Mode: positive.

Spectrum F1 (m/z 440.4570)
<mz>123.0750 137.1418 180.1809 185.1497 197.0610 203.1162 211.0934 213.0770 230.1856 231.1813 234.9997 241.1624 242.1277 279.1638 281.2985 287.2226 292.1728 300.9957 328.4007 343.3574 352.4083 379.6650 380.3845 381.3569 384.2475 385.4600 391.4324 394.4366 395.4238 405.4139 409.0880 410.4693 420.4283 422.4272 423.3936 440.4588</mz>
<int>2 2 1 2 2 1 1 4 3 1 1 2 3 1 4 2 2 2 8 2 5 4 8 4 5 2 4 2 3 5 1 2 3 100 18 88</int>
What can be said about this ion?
Best ion formula, uncertain: C27H58N3O+. This scan alone may not settle the call. Elutes at 55.0 min.

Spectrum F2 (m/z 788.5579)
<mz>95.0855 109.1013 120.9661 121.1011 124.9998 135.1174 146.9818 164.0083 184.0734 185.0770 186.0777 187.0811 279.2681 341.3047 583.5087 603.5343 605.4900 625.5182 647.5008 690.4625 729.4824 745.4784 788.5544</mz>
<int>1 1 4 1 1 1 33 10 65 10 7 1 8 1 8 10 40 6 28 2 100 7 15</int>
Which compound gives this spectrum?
Probably PC O-36:5, C44H80NO7P, as [M+Na]+. (p = 0.89). Elutes at 55.0 min.
Assigned peaks: m/z 146.9818 C2H5NaO4P+ | m/z 164.0083 C2H8NNaO4P+ | m/z 279.2681 C19H35O+ | m/z 583.5087 C39H67O3+ | m/z 729.4824 C41H71NaO7P+ | m/z 788.5544 C44H80NNaO7P+ precursor

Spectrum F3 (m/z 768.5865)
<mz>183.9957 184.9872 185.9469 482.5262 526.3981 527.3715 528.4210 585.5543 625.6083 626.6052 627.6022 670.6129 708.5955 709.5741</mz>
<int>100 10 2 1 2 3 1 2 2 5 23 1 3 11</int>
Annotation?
Best ion formula, uncertain: C44H83NO7P+. This scan alone may not settle the call. Elutes at 55.0 min.

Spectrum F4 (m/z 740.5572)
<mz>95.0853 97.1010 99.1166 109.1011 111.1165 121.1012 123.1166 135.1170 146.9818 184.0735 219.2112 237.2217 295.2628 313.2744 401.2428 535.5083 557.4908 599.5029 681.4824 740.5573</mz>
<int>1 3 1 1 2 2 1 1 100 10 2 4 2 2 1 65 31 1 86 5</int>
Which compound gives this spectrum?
Tentatively the lipid PC O-32:1 (C40H80NO7P, [M+Na]+). (p = 0.55). Elutes at 55.1 min.
Assigned peaks: m/z 146.9818 C2H5NaO4P+ | m/z 535.5083 C35H67O3+ | m/z 681.4824 C37H71NaO7P+ | m/z 740.5573 C40H80NNaO7P+ precursor

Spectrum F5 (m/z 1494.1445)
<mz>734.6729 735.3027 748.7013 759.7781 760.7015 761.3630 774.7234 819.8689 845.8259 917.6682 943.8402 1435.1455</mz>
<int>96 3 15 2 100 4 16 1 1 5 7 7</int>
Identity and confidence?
Best ion formula, uncertain: C80H164N2NaO16P2+. Another ion of the same compound would help confirm this. Much of the strong signal is not assigned to this ion. Elutes at 55.3 min.

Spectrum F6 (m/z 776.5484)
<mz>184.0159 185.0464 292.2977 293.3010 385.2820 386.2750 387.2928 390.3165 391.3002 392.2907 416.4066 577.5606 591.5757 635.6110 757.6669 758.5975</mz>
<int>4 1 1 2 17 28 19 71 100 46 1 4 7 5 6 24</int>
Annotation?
Best ion formula, uncertain: C45H77NO7P+. What was isolated is the M+2 isotope of that ion. (p = 0.67). Elutes at 55.1 min.

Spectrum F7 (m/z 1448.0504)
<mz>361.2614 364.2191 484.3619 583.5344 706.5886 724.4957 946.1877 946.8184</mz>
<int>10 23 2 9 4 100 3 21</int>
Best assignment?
Composition C82H149N2O14P2+; not identified further. Another ion of the same compound would help confirm this. Much of the strong signal is not assigned to this ion. Elutes at 55.4 min.

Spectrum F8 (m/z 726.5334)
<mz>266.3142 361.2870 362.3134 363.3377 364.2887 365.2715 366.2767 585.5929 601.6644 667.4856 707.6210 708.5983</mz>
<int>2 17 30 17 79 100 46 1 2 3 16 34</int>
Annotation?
Best ion formula, uncertain: C41H75NO7P+. What was isolated is the M+2 isotope of that ion. (p = 0.69). Elutes at 55.4 min.

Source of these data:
Sample origin: Homo sapiens
Instrument: LTQ Orbitrap Velos
This injection: time: 0 hours; material: Calu-3 2B4 cells; treatment: MERS-CoV delta4b mutant infection; method: lipidomics, positive mode
Study: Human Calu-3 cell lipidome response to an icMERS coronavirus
